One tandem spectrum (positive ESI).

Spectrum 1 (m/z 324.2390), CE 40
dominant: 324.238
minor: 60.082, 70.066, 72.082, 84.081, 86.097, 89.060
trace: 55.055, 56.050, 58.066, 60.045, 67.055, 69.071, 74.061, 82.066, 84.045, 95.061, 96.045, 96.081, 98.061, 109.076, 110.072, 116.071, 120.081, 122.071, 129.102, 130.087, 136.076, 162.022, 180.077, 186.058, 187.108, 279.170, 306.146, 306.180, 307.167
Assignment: Tentative composition C15H34NO6+. This spectrum alone may not be enough to confirm it. Confidence 0.57. Elutes at 2.0 min.
Peaks:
- 55.055 = C4H7+
- 67.055 = C5H7+
- 69.071 = C5H9+
- 89.060 = C4H9O2+
- 324.238 = C15H34NO6+ precursor

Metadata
Source: Mus musculus
Acquired on: ABI Sciex 5600 TripleTOF
Preparation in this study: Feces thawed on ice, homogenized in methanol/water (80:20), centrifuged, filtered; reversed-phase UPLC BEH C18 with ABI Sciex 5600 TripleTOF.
Treatment: ovariectomy plus saline injection
Material: Feces
Sample: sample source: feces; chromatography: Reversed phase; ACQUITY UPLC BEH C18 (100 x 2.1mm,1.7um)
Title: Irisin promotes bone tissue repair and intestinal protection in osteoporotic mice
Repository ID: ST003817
